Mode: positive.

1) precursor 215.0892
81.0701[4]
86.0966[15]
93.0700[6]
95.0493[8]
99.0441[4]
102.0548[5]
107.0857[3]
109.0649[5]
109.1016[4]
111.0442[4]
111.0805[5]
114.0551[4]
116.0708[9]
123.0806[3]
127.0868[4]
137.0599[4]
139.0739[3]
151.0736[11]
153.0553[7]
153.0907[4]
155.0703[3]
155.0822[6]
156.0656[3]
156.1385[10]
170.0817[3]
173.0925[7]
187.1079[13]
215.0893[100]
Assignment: Precursor loses CH2O2 + H2O to 151.0736. Fragments with one fitting formula: 173.0925 C7H13N2O3+, 170.0817 C8H12NO3+, 156.0656 C7H10NO3+, 155.0822 C7H11N2O2+. RT = 72 s

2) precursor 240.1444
81.0337[14] = C5H5O+
84.9599[13]
85.0287[62] = C4H5O2+
87.0443[21] = C4H7O2+
89.0598[19] = C4H9O2+
95.0491[14] = C6H7O+
97.0285[48] = C5H5O2+
99.0441[30] = C5H7O2+
109.0284[37] = C6H5O2+
111.0438[25] = C6H7O2+
113.0238[17] = C5H5O3+
113.0602[10] = C6H9O2+
117.0549[11] = C5H9O3+
125.0596[12] = C7H9O2+
127.0391[100] = C6H7O3+
141.0183[11]
145.0498[22] = C6H9O4+ (loss of C3H13NO2)
155.0338[27]
159.0655[12] = C7H11O4+ (loss of C2H11NO2)
169.0496[17]
173.0445[30]
182.0816[10]
187.0605[32]
195.1228[25] = C8H19O5+ (loss of CH3NO)
205.0703[42]
205.1224[12]
222.0773[13]
223.1333[10]
Assignment: Tentative composition C9H22NO6+. The call may need more than this one scan. Estimated probability 0.80. RT = 53 s

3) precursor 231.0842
81.0701[7] = C6H9+
93.0701[7] = C7H9+
107.0857[57]
109.0650[6] = C7H9O+
109.1014[100]
111.0442[5] = C6H7O2+
151.1120[27]
231.0842[78] = C8H16NaO6+ (precursor)
Assignment: Likely formula C8H16O6 ([M+Na]+, ion C8H16NaO6+). Estimated probability 0.85. RT = 61 s

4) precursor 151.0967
87.0443[25] = C4H7O2+ (loss of C2H8O2)
89.0599[100] = C4H9O2+ (piece *CCOCCO)
100.0245[12]
105.0034[5]
110.0088[5]
128.0194[23]
Assignment: Likely Triethylene glycol, OCCOCCOCCO (C6H14O4, [M+H]+). Likely class: Organooxygen compounds. Estimated probability 0.79. RT = 62 s.
Possible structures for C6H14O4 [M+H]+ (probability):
  Triethylene glycol, OCCOCCOCCO (0.79)
  not listed (0.21)

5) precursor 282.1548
83.0494[41] = C5H7O+
85.0286[29] = C4H5O2+
95.0497[28] = C6H7O+
97.0285[97] = C5H5O2+
103.0393[31] = C4H7O3+
111.0442[31] = C6H7O2+
113.0597[51] = C6H9O2+
125.0601[68] = C7H9O2+
127.0393[100] = C6H7O3+
139.0395[46] = C7H7O3+
141.0549[35] = C7H9O3+
150.0778[47]
155.0707[37] = C8H11O3+
169.0499[39] = C8H9O4+
169.0854[87] = C9H13O3+
197.0449[69]
197.0801[52] = C10H13O4+ (loss of CH11NO3)
205.1080[43] = C9H17O5+ (loss of C2H7NO2)
215.0552[93]
215.0922[28] = C10H15O5+ (loss of CH9NO2)
229.0717[48]
236.1293[43]
237.1250[36]
246.1323[29]
264.1272[59]
264.1625[50]
265.1192[82]
265.1453[32]
Assignment: Tentative composition C11H24NO7+. Estimated probability 0.76. RT = 73 s

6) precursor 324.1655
84.0447[21] = C4H6NO+
84.0812[8] = C5H10N+
85.0288[10] = C4H5O2+
87.0443[21] = C4H7O2+
88.0758[10] = C4H10NO+
94.0650[9] = C6H8N+
95.0493[10] = C6H7O+
97.0288[7] = C5H5O2+
98.0602[16] = C5H8NO+
99.0446[8] = C5H7O2+
111.0441[10] = C6H7O2+
113.0601[8] = C6H9O2+
116.0706[18] = C5H10NO2+
127.0394[13] = C6H7O3+
128.0711[8] = C6H10NO2+
130.0864[66] = C6H12NO2+
138.0558[8] = C7H8NO2+
139.0396[8] = C7H7O3+
146.0815[31] = C6H12NO3+
162.0769[12] = C6H12NO4+
224.0930[7]
256.1181[9] = C12H18NO5+ (loss of CH8O3)
260.1136[11] = C11H18NO6+ (loss of C2H8O2)
274.1288[12] = C12H20NO6+ (loss of CH6O2)
279.1348[8]
292.1394[100] = C12H22NO7+ (loss of CH4O)
306.1439[8]
307.1297[21]
Assignment: Tentative composition C13H26NO8+. Estimated probability 0.69. RT = 63 s

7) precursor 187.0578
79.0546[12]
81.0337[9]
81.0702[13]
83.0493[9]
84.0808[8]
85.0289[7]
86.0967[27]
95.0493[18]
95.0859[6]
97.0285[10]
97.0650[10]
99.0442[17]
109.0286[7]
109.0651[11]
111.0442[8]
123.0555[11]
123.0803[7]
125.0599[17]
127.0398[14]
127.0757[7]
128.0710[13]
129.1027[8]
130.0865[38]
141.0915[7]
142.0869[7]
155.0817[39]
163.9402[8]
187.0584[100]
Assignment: Fragments with one fitting formula: 123.0555 C6H7N2O+. RT = 57 s

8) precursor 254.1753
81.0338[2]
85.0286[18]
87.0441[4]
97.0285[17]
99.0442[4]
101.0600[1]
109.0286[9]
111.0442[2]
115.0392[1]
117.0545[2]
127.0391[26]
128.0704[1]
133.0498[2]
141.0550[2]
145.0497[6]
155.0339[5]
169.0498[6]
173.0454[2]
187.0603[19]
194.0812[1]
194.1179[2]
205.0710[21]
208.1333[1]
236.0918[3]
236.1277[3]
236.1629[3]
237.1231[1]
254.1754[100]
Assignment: Fragments with one fitting formula: 141.0550 C7H9O3+, 127.0391 C6H7O3+, 117.0545 C5H9O3+, 111.0442 C6H7O2+, 109.0286 C6H5O2+, 101.0600 C5H9O2+, 99.0442 C5H7O2+, 97.0285 C5H5O2+, 87.0441 C4H7O2+, 85.0286 C4H5O2+, 81.0338 C5H5O+. RT = 80 s

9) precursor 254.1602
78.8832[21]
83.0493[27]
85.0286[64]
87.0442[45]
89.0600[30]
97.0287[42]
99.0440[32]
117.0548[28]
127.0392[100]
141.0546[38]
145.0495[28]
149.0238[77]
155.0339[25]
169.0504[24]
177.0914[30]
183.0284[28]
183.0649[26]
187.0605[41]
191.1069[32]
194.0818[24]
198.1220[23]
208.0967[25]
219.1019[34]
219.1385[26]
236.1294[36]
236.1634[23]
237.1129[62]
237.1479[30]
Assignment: Tentative composition C10H24NO6+. The call may need more than this one scan. RT = 52 s

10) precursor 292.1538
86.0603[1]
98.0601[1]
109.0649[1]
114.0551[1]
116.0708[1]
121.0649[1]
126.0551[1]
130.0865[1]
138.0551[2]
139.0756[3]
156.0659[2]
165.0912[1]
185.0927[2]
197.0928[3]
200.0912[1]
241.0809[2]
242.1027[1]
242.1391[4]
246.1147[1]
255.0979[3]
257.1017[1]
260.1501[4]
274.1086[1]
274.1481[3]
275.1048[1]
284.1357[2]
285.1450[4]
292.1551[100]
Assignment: Tentative composition C16H22NO4+. A better scan would help confirm this. RT = 64 s

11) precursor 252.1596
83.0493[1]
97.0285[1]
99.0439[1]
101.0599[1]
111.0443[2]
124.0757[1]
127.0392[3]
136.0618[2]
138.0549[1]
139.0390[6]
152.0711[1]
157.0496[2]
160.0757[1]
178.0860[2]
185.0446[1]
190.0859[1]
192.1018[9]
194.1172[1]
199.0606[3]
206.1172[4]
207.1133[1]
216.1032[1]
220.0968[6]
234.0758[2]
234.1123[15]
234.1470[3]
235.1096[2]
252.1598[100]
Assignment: Tentative composition C14H22NO3+. A better scan would help confirm this. RT = 72 s

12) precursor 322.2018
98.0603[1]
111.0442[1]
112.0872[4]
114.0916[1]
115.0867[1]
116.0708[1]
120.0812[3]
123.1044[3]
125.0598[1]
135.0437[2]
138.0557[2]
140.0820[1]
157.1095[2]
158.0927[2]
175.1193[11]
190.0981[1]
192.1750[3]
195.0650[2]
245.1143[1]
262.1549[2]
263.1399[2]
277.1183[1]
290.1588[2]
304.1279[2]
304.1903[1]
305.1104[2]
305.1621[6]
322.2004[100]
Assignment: Tentative composition C18H28NO4+. RT = 69 s

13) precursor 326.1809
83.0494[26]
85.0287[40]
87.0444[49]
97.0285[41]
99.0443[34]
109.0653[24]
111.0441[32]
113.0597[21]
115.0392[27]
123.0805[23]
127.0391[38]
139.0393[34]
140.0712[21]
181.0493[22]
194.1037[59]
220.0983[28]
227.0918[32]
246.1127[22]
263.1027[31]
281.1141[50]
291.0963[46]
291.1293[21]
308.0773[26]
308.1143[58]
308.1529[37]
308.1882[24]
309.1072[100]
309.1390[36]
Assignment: Fragments with one fitting formula: 140.0712 C7H10NO2+, 123.0805 C8H11O+, 115.0392 C5H7O3+, 113.0597 C6H9O2+, 111.0441 C6H7O2+, 109.0653 C7H9O+, 99.0443 C5H7O2+, 97.0285 C5H5O2+, 87.0444 C4H7O2+, 85.0287 C4H5O2+, 83.0494 C5H7O+. RT = 69 s

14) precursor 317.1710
186.1006[9]
230.0898[8]
245.1136[100] = C10H17N2O5+ (loss of C4H8O)
Assignment: Likely formula C14H24N2O6 ([M+H]+, ion C14H25N2O6+). Likely class: Carboxylic acids and derivatives. Estimated probability 0.73. RT = 77 s

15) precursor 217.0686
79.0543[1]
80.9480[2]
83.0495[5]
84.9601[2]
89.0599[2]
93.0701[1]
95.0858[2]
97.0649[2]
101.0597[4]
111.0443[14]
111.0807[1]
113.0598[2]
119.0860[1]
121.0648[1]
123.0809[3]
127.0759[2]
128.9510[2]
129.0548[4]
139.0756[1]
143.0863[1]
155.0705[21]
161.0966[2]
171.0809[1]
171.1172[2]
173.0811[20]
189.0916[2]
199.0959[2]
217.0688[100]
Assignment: Likely formula C7H14O6 ([M+Na]+, ion C7H14NaO6+). RT = 53 s

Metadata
Source given for the study: Ocean Environmental Samples
MS platform: Q Exactive
Sample metadata: method: Q Exactive
Study: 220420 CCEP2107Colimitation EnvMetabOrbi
